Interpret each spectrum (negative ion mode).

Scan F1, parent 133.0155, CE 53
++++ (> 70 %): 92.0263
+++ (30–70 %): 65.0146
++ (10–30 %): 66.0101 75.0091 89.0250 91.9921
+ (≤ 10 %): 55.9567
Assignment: Best ion formula, uncertain: C5HN4O-. Much of the strong signal is not assigned to this ion. Eluted at 795 s.

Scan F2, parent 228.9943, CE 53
++++ (> 70 %): 68.9958 [CF3- (loss of C3H3F3O4)]
++ (10–30 %): 69.9993 112.9869 113.9904
+ (≤ 10 %): 57.0688 86.0235 203.1038 214.7775
Assignment: Best ion formula, uncertain: C4H3F6O4-. A better scan would help confirm this. Eluted at 788 s.

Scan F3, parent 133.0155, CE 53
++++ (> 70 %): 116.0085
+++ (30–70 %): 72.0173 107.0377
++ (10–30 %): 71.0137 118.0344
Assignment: Best ion formula, uncertain: C5HN4O-. A better scan would help confirm this. Much of the strong signal is not assigned to this ion. Eluted at 778 s.

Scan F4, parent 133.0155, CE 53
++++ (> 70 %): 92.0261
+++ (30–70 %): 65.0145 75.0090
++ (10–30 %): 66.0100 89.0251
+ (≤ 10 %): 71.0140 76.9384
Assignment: Best ion formula, uncertain: C5HN4O-. Much of the strong signal is not assigned to this ion. Eluted at 794 s.

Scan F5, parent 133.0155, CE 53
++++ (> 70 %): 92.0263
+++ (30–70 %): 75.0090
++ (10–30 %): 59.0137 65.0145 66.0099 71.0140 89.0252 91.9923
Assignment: Best ion formula, uncertain: C5HN4O-. Much of the strong signal is not assigned to this ion. Eluted at 785 s.

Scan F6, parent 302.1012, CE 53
++++ (> 70 %): 78.9595 [O3P-]
+ (≤ 10 %): 168.0446 169.0480 242.0815 243.0830
Assignment: C9H21NO8P-; most likely C7H18NO6P as [M+CH3COO]-. No structure assigned. Another ion of the same compound would help confirm this. Eluted at 804 s.

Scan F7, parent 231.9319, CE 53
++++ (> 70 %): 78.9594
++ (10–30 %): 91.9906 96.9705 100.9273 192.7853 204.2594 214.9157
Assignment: Likely inorganic or metal-containing ion. Eluted at 785 s.

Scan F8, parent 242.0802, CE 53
++++ (> 70 %): 78.9595 [O3P- (loss of C7H17NO3)]
+ (≤ 10 %): 91.9910 169.0479 175.8923 181.8635
Assignment: C7H17NO6P-; most likely C7H18NO6P as [M-H]-. No structure assigned. Likely class: Organic phosphoric acids and derivatives. A better scan would help confirm this. Eluted at 808 s.
Possible structures for C7H18NO6P [M-H]- (probability): CN(C)CCOP(=O)(O)OCC(O)CO: 0.30 | something else: 0.70

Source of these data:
Organism or sample type: Mus musculus
Instrument: Thermo Q Exactive Orbitrap
Material: duodenum intestinal content
Time: 4 h after injection
Treatment: intracerebroventricular leptin
Dose: 3 µg per mouse
Run details: treatment group: Leptin; chromatography: HILIC; Merck SeQuant ZIC-HILIC (150 x 2.1 mm, 5 µm)
Data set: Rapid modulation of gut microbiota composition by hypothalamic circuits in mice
